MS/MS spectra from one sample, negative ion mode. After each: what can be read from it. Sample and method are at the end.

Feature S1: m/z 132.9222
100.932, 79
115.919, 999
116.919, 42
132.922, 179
Reads as inorganic or metal-containing ion. A better scan would help confirm this. (p = 0.78). RT = 35.6 min Collision energy 21.5.

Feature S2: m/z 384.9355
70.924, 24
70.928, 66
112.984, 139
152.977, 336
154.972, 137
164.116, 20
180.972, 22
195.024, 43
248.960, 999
Reads as inorganic or metal-containing ion. (p = 0.80). RT = 35.6 min Collision energy 21.5.

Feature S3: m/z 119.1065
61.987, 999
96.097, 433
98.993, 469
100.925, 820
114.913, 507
Reads as inorganic or metal-containing ion. A better scan would help confirm this. (p = 0.78) The spectrum may be mixed. RT = 35.6 min Collision energy 21.5.

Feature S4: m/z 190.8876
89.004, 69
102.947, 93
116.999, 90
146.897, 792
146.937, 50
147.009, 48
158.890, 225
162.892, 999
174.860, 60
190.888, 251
Reads as inorganic or metal-containing ion. (p = 0.80). RT = 35.6 min Collision energy 21.5.

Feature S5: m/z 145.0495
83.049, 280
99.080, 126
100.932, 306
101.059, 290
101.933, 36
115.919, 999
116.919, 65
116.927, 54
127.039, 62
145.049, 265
Reads as inorganic or metal-containing ion. A better scan would help confirm this. (p = 0.78) The spectrum may be mixed. RT = 35.6 min Collision energy 21.5.

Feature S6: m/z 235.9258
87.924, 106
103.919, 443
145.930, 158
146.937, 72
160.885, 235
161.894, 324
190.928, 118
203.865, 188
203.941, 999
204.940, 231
Reads as inorganic or metal-containing ion. (p = 0.80). RT = 35.6 min Collision energy 21.5.

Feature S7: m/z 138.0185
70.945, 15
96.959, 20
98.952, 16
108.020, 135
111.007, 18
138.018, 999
Reads as inorganic or metal-containing ion. A better scan would help confirm this. (p = 0.78). RT = 35.6 min Collision energy 21.5.

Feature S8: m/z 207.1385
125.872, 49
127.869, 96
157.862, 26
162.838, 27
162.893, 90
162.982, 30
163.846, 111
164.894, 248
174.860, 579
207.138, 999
Ion formula C13H19O2-; adduct and structure open. May be an in-source fragment. The spectrum may be mixed. RT = 35.6 min Collision energy 21.5.

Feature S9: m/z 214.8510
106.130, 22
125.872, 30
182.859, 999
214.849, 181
Reads as inorganic or metal-containing ion. (p = 0.65) The spectrum may be mixed. RT = 35.7 min Collision energy 21.5.

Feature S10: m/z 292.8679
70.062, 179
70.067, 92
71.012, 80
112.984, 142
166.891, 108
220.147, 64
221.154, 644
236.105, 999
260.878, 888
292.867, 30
Reads as inorganic or metal-containing ion. A better scan would help confirm this. (p = 0.78) The spectrum may be mixed. RT = 35.7 min Collision energy 21.5.

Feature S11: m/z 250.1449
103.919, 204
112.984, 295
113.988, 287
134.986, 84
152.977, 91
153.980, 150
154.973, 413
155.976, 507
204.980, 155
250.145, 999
Reads as inorganic or metal-containing ion. (p = 0.80) The spectrum may be mixed. RT = 35.7 min Collision energy 21.5.

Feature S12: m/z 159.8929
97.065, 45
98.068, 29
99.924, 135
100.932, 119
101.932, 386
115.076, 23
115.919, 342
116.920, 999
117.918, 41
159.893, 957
Reads as inorganic or metal-containing ion. (p = 0.80) The spectrum may be mixed. RT = 35.7 min Collision energy 21.5.

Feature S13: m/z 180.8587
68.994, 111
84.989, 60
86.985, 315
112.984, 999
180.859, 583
Reads as inorganic or metal-containing ion. (p = 0.80) The spectrum may be mixed. RT = 35.7 min Collision energy 21.5.

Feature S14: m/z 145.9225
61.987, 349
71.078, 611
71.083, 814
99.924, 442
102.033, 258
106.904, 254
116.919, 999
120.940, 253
Reads as inorganic or metal-containing ion. A better scan would help confirm this. (p = 0.78). RT = 35.7 min Collision energy 21.5.

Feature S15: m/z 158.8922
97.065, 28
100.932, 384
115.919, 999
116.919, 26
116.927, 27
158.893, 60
Reads as inorganic or metal-containing ion. (p = 0.80) The spectrum may be mixed. RT = 35.7 min Collision energy 21.5.

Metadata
Organism: Solanum lycopersicum
Instrument: Thermo Q Exactive Plus Orbitrap
Preparation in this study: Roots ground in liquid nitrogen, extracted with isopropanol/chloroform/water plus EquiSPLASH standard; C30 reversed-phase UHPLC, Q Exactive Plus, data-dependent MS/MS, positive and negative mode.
Treatment: control (no waterlogging)
Strain: Moneymaker
Extract: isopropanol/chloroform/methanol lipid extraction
Material: roots
Method: C30 reversed phase, negative mode
Project: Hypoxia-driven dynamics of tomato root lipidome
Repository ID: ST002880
